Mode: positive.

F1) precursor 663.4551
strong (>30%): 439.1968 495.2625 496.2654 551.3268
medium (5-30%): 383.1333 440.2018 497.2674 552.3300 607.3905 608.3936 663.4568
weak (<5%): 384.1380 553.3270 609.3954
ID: Composition C42H64O4P+; not identified further. This scan alone may not settle the call. RT = 8.4 min

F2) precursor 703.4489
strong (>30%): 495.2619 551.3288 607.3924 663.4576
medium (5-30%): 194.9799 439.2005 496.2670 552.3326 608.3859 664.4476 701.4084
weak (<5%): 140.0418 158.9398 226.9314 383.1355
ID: Ion formula probably C42H65NaO5P+. RT = 8.4 min.
Peak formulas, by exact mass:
  607.3924: C38H56O4P+ loss of C4H9NaO
  551.3288: C34H48O4P+ loss of C8H17NaO
  495.2619: C28H41NaO4P+
  439.2005: C24H33NaO4P+

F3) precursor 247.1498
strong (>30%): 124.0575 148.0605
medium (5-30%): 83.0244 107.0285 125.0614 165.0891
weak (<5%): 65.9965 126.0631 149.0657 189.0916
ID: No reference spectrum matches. Formula: undetermined. RT = 8.6 min

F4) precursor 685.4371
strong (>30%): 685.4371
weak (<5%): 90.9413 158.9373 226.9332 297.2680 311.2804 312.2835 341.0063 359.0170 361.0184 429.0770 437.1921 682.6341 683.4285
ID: Ion formula probably C42H63NaO4P+. This ion alone may not settle the call. RT = 8.8 min

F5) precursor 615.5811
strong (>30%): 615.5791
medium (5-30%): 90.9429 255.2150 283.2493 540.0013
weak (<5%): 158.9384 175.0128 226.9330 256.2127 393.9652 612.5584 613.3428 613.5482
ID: Reads as inorganic or metal-containing ion. This scan alone may not settle the call. RT = 9.0 min

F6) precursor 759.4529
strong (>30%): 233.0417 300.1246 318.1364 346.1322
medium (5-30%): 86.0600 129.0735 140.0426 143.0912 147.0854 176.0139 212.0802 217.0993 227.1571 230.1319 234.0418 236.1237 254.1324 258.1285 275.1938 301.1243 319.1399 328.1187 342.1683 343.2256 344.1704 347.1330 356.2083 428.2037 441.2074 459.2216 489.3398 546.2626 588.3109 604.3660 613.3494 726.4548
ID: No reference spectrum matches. Formula: undetermined. By mass alone: 86.0600 C4H8NO+. RT = 9.4 min

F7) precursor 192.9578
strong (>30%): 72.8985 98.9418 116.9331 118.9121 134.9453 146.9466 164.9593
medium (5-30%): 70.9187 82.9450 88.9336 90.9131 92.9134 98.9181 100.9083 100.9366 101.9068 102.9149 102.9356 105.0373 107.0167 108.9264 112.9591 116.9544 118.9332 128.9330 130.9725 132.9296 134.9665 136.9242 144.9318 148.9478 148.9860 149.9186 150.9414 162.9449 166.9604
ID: Reads as inorganic or metal-containing ion. RT = 9.5 min

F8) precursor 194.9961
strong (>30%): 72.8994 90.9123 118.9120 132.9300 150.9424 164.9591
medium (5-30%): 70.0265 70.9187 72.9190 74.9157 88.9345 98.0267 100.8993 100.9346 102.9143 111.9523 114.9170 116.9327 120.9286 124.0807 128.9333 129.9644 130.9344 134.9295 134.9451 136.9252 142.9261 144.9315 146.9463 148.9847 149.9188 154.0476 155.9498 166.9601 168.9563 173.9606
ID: Reads as inorganic or metal-containing ion. RT = 9.5 min

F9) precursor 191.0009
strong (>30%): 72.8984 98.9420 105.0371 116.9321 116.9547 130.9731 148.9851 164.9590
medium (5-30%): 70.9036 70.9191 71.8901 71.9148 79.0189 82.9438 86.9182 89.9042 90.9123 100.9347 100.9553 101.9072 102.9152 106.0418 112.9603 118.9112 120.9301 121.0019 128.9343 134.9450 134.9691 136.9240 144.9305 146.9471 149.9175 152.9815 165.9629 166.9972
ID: Reads as inorganic or metal-containing ion. RT = 9.5 min

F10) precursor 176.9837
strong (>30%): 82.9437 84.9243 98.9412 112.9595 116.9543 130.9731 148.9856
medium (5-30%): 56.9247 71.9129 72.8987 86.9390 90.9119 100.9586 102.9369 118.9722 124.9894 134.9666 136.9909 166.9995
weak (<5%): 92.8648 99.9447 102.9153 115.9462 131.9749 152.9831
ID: Reads as inorganic or metal-containing ion. RT = 9.6 min

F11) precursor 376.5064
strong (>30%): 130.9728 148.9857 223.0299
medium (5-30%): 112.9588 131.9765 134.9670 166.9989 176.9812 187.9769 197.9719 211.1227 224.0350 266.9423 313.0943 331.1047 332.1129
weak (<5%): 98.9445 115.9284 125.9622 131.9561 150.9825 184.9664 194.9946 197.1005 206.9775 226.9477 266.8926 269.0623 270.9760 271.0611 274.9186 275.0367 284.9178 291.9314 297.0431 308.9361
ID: Reads as inorganic or metal-containing ion. This scan alone may not settle the call. RT = 9.6 min

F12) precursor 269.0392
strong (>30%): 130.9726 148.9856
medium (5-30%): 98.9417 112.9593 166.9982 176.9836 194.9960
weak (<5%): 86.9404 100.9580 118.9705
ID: Reads as inorganic or metal-containing ion. RT = 9.6 min

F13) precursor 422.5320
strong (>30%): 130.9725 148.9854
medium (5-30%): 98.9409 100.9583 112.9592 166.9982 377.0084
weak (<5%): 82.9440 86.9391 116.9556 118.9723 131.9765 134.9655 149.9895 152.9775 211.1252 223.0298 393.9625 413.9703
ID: Reads as inorganic or metal-containing ion. RT = 9.7 min

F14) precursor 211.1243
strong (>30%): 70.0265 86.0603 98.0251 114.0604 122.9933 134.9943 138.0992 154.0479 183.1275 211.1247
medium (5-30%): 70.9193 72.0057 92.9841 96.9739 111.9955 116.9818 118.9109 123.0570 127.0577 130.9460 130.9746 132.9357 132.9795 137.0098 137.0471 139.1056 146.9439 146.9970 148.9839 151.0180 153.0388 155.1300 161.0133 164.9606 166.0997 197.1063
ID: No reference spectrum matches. Formula: undetermined. RT = 9.7 min

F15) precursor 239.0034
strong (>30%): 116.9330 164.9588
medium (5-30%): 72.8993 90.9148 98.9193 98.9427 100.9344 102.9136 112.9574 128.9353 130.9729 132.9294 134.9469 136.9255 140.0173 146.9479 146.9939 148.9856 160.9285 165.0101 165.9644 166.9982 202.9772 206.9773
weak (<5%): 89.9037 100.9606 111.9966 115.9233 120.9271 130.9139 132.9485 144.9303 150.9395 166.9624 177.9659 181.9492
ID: Reads as inorganic or metal-containing ion. RT = 9.9 min

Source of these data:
Organism or sample type: Staphylococcus sp.
Mass spectrometer: impact HD
Study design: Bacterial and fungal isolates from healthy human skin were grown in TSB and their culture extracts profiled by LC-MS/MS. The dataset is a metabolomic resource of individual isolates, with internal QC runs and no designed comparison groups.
Preparation in this study: Cultures in TSB extracted by SPE Oasis HLB 96-well plate, eluted with 100% MeOH, resuspended in 80% MeOH with 1 uM amitriptyline. UPLC Kinetex C18 column, Bruker Maxis Impact Q-TOF, ESI positive mode.
Setting: human skin isolate
Material: culture extract of skin isolate
Medium: TSB
Extract: SPE HLB, 100% MeOH elution
Study: Human Skin Microbiome Isolates
